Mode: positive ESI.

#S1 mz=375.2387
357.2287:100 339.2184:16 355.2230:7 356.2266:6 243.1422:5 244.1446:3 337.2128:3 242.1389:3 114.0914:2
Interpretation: Precursor loses H2O to 357.2287, 2 H2O to 339.2184. Formula candidates: C20H31N4O3+ (score 0.41, explains 67%). Retention time: 37.4 min.

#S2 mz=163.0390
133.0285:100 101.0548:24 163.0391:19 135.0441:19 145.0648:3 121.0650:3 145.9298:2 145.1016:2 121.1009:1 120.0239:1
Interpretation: Precursor loses CO to 135.0441, CH2O to 133.0285. Formula candidates: C9H7O3+ (score 0.90, explains 48%). Top candidate: [M+H]+ of C9H6O3. If C9H7O3+: peaks explained: 135.0441 C8H7O2+, 133.0285 C8H5O2+. Retention time: 37.5 min.

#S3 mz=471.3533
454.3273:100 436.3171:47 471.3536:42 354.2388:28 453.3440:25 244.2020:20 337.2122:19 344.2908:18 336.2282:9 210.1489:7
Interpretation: Precursor loses NH3 to 454.3273, H2O to 453.3440, H2O + NH3 to 436.3171. Formula candidates: C24H47N4O5+ (score 0.90, explains 83%). Top candidate: [M+H]+ of C24H46N4O5. If C24H47N4O5+: main product ions: 454.3273 C24H44N3O5+, 453.3440 C24H45N4O4+, 436.3171 C24H42N3O4+, 354.2388 C18H32N3O4+, 344.2908 C18H38N3O3+, 244.2020 C12H26N3O2+, 210.1489 C12H20NO2+. Retention time: 37.5 min.

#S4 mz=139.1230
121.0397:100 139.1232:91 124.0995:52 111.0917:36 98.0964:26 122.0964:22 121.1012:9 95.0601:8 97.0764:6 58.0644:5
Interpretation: Ion formula probably C8H15N2+. Estimated probability 0.82. Retention time: 37.6 min.
Assigned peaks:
  58.0644 = C3H8N+ (loss of C5H7N)
  95.0601 = C5H7N2+ (loss of C3H8)
  97.0764 = C5H9N2+ (loss of C3H6)
  98.0964 = C6H12N+ (loss of C2H3N)
  111.0917 = C6H11N2+ (loss of C2H4)
  122.0964 = C8H12N+ (loss of NH3)
  139.1232 = C8H15N2+ precursor
Possible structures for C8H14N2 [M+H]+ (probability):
  5-methyl-6-propan-2-yl-2,3-dihydropyrazine, CC1=NCCN=C1C(C)C, p=0.05
  5-methyl-6-propyl-2,3-dihydropyrazine, CCCC1=NCCN=C1C, p=0.05
  not listed, p=0.90

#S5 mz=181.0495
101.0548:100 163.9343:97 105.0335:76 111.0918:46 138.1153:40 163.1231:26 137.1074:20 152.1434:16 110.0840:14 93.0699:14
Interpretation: Ion formula probably C9H9O4+. Retention time: 37.6 min.

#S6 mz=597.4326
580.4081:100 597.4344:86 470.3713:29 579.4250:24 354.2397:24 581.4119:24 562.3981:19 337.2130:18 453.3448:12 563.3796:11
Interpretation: Precursor loses NH3 to 580.4081, H2O to 579.4250, H2O + NH3 to 562.3981. Retention time: 37.7 min.

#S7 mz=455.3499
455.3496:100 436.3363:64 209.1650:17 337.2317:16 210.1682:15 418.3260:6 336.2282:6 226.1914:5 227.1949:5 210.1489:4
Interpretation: Ion formula probably C24H45N4O4+. What was isolated is the M+2 isotope of that ion. Retention time: 37.7 min.

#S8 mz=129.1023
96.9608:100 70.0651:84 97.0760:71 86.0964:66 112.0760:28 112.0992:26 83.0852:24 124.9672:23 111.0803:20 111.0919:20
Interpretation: Likely formula C6H12N2O ([M+H]+, ion C6H13N2O+). Estimated probability 0.82. Retention time: 37.8 min.
Assigned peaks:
  70.0651 = C4H8N+ (loss of C2H5NO)
  86.0964 = C5H12N+ (loss of HNCO)
  97.0760 = C5H9N2+ (loss of CH4O)
  111.0919 = C6H11N2+ (loss of H2O)
  112.0760 = C6H10NO+ (loss of NH3)

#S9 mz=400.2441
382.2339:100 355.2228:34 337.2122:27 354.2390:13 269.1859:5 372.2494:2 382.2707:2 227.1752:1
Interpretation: Ion formula probably C19H34N3O6+. Estimated probability 0.65. Retention time: 37.8 min.
Assigned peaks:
  269.1859 = C14H25N2O3+
  337.2122 = C18H29N2O4+ (loss of CH5NO2)
  354.2390 = C18H32N3O4+ (loss of CH2O2)
  355.2228 = C18H31N2O5+ (loss of CH3NO)
  382.2339 = C19H32N3O5+ (loss of H2O)

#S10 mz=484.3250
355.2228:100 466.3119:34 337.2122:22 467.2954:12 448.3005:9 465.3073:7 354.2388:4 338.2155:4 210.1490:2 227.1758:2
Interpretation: Formula candidates: C24H47NNaO7+ (score 0.62, explains 87%). Top candidate: [M+Na]+ of C24H47NO7. If C24H47NNaO7+: assigned ions: 467.2954 C24H44NaO7+, 466.3119 C24H45NNaO6+. Retention time: 37.9 min.

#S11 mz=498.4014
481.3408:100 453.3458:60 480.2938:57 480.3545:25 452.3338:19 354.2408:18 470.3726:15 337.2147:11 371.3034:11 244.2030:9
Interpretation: Precursor loses C2H4 to 470.3726, C2H7N to 453.3458. Retention time: 38.0 min.

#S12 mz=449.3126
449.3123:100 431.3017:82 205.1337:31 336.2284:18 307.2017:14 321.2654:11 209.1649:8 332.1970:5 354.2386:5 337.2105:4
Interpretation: Ion formula probably C24H41N4O4+. Estimated probability 0.87. Retention time: 38.1 min.
Assigned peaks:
  205.1337 = C12H17N2O+
  209.1649 = C12H21N2O+
  307.2017 = C17H27N2O3+
  321.2654 = C18H33N4O+
  332.1970 = C18H26N3O3+
  336.2284 = C18H30N3O3+
  337.2105 = C18H29N2O4+
  354.2386 = C18H32N3O4+ (loss of C6H9N)
  431.3017 = C24H39N4O3+ (loss of H2O)
  449.3123 = C24H41N4O4+ precursor

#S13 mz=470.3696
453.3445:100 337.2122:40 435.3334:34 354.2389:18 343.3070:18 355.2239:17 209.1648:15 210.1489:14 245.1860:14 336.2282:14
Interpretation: Likely formula C24H47N5O4 ([M+H]+, ion C24H48N5O4+). Estimated probability 0.83. Retention time: 38.4 min.
Assigned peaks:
  209.1648 = C12H21N2O+
  210.1489 = C12H20NO2+
  245.1860 = C12H25N2O3+
  336.2282 = C20H32O4+•
  343.3070 = C18H39N4O2+
  354.2389 = C18H32N3O4+
  435.3334 = C24H43N4O3+ (loss of H2O + NH3)
  453.3445 = C24H45N4O4+ (loss of NH3)

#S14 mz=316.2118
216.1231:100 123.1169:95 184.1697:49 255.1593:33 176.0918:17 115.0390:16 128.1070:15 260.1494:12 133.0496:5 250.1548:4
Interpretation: Likely formula C16H29NO5 ([M+H]+, ion C16H30NO5+). Likely class: Fatty Acyls. Estimated probability 0.80. Retention time: 38.5 min.
Assigned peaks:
  115.0390 = C5H7O3+
  123.1169 = C9H15+
  128.1070 = C7H14NO+
  133.0496 = C5H9O4+
  176.0918 = C7H14NO4+
  184.1697 = C11H22NO+
  216.1231 = C10H18NO4+
  255.1593 = C14H23O4+ (loss of C2H7NO)
  260.1494 = C12H22NO5+ (loss of C4H8)
Possible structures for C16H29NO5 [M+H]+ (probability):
  COC(=O)CCC(=O)OCCN1C(C)(C)CC(O)CC1(C)C, p=0.44
  C=C(CC(=O)OC)OOCCN1C(C)(C)CC(O)CC1(C)C, p=0.12
  COC(=O)CCC(=O)OCCN1C(C)(C)CCC(O)C1(C)C, p=0.04
  not listed, p=0.40

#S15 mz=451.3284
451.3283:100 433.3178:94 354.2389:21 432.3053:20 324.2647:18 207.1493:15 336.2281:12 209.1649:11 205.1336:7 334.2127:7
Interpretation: Ion formula probably C24H43N4O4+. Estimated probability 0.61. Retention time: 38.5 min.
Assigned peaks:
  205.1336 = C12H17N2O+
  207.1493 = C12H19N2O+
  209.1649 = C12H21N2O+
  324.2647 = C18H34N3O2+
  334.2127 = C18H28N3O3+
  336.2281 = C18H30N3O3+
  354.2389 = C18H32N3O4+ (loss of C6H11N)
  433.3178 = C24H41N4O3+ (loss of H2O)
  451.3283 = C24H43N4O4+ precursor
Possible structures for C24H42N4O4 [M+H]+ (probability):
  O=C1CCCCC(=O)NCCCCCCNC(=O)CCCCC(=O)NCCCCC=CN1 (in silico), p=0.12
  not listed, p=0.88

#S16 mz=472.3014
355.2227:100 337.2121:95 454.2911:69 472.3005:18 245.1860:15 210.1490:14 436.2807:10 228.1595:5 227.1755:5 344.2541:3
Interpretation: Precursor loses H2O to 454.2911, 2 H2O to 436.2807. Formula candidates: C23H42N3O7+ (score 0.60, explains 98%). Top candidate: [M+H]+ of C23H41N3O7. If C23H42N3O7+: fragments: 454.2911 C23H40N3O6+, 436.2807 C23H38N3O5+, 355.2227 C18H31N2O5+, 337.2121 C18H29N2O4+, 245.1860 C12H25N2O3+, 228.1595 C12H22NO3+, 227.1755 C12H23N2O2+, 210.1490 C12H20NO2+. Retention time: 38.6 min.

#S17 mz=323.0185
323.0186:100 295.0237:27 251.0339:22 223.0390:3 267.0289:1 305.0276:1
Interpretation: Precursor loses CO to 295.0237. Formula candidates: C9H13N2O7P2+ (score 0.24, explains 94%); C12H12NaO7S+ (score 0.11, explains 94%). Retention time: 38.6 min.

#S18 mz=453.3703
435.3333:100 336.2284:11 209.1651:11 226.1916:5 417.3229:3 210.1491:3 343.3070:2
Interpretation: Formula candidates: C26H49N2O4+ (score 0.12, explains 100%). Retention time: 38.6 min.

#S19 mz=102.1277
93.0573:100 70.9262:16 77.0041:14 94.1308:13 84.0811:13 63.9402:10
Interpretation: Composition C6H16N+; not identified further. Much of the strong signal is not assigned to this ion. Retention time: 38.6 min.

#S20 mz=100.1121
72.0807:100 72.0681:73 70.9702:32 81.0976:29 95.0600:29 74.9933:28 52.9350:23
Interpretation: Likely formula C6H13N ([M+H]+, ion C6H14N+). Much of the strong signal is not assigned to this ion. Retention time: 38.6 min.

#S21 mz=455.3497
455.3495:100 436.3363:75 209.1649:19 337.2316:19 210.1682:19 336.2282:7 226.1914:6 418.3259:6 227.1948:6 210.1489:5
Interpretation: Composition C24H45N4O4+; not identified further. What was isolated is the M+2 isotope of that ion. Retention time: 38.8 min.

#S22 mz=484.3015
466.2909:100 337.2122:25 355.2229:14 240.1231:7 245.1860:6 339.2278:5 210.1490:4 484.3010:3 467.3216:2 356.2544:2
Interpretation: Ion formula probably C24H42N3O7+. Estimated probability 0.63. Retention time: 38.8 min.
Assigned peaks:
  240.1231 = C12H18NO4+
  245.1860 = C12H25N2O3+
  337.2122 = C18H29N2O4+
  339.2278 = C18H31N2O4+
  355.2229 = C18H31N2O5+
  466.2909 = C24H40N3O6+ (loss of H2O)
  484.3010 = C24H42N3O7+ precursor

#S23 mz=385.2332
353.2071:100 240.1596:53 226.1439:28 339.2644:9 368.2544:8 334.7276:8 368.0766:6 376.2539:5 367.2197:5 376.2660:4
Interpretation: Likely formula C19H32N2O6 ([M+H]+, ion C19H33N2O6+). Estimated probability 0.84. Retention time: 38.9 min.
Assigned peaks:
  226.1439 = C12H20NO3+
  240.1596 = C13H22NO3+
  353.2071 = C18H29N2O5+ (loss of CH4O)

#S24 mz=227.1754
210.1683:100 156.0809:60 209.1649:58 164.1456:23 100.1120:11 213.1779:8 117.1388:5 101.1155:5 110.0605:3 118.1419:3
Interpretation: Ion formula probably C12H23N2O2+. The call may need more than this one scan. Much of the strong signal is not assigned to this ion. Retention time: 38.9 min.

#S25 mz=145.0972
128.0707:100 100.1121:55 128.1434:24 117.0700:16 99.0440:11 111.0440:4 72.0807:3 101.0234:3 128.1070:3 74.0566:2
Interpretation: [M+H]+ of C6H12N2O2; best candidate, uncertain: Adipamide, NC(=O)CCCCC(N)=O. Estimated probability 0.64. Retention time: 39.0 min.
Assigned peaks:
  99.0440 = C5H7O2+ (loss of CH6N2)
  128.0707 = C6H10NO2+ (loss of NH3)
Possible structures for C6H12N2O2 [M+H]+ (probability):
  Adipamide, NC(=O)CCCCC(N)=O, p=0.64
  not listed, p=0.36

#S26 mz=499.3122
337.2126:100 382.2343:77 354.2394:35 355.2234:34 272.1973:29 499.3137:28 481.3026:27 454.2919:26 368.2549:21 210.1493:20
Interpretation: Precursor loses H2O to 481.3026, CH3NO to 454.2919. Formula candidates: C24H43N4O7+ (score 0.44, explains 96%); C22H48N2O8P+ (score 0.08, explains 96%). Retention time: 39.1 min.

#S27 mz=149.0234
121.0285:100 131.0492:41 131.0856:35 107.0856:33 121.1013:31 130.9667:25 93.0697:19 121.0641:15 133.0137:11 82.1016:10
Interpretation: Ion formula probably C8H5O3+. Much of the strong signal is not assigned to this ion. Retention time: 39.1 min.

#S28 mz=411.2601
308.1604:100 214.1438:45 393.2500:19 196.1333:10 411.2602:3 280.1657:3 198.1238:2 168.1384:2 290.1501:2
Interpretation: Ion formula probably C20H35N4O5+. Estimated probability 0.59. Retention time: 39.2 min.
Assigned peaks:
  196.1333 = C11H18NO2+
  214.1438 = C11H20NO3+
  308.1604 = C15H22N3O4+
  393.2500 = C20H33N4O4+ (loss of H2O)
  411.2602 = C20H35N4O5+ precursor

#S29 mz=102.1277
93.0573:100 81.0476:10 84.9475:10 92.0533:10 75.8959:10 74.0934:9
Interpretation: Composition C6H16N+; not identified further. Much of the strong signal is not assigned to this ion. Retention time: 39.2 min.

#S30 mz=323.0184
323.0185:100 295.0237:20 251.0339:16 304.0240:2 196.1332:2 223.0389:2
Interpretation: Precursor loses CO to 295.0237. Formula candidates: C9H13N2O7P2+ (score 0.33, explains 77%); C12H12NaO7S+ (score 0.09, explains 77%). Retention time: 39.3 min.

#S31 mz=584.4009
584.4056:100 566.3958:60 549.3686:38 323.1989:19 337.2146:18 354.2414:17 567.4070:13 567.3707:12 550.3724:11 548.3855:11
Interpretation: Formula candidates: C30H60NNaO6P+ (score 0.08, explains 86%). Retention time: 39.3 min.

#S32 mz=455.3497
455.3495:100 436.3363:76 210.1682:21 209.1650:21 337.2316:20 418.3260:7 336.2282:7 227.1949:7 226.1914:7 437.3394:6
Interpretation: Ion formula probably C24H45N4O4+. What was isolated is the M+2 isotope of that ion. Retention time: 39.3 min.

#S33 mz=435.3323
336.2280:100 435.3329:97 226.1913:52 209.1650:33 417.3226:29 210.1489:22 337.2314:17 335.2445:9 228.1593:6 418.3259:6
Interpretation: Precursor loses H2O to 417.3226. Formula candidates: C24H43N4O3+ (score 0.47, explains 83%). Retention time: 39.4 min.

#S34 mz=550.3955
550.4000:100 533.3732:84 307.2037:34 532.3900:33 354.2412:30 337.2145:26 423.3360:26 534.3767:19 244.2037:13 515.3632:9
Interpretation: Likely formula C29H51N5O5 ([M+H]+, ion C29H52N5O5+). Estimated probability 0.74. Retention time: 39.4 min.
Assigned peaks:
  307.2037 = C17H27N2O3+
  337.2145 = C18H29N2O4+
  354.2412 = C20H34O5+•
  423.3360 = C28H43N2O+
  533.3732 = C29H49N4O5+ (loss of NH3)
  550.4000 = C29H52N5O5+ precursor

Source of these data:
Source given for the study: environmental samples
Instrument: LTQ Orbitrap Velos Pro
Material: stream water
Setting: Alex Branch stream
Treatment: DBNPA biocide
Microcosm type: abiotic
Health: hydraulic fracturing impacted
Time: day 0
Project: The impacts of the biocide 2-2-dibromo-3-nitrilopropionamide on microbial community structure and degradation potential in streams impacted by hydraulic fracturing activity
Keywords: DBNPA, small molecule, bromine, stream water, fracking, metabolite
MassIVE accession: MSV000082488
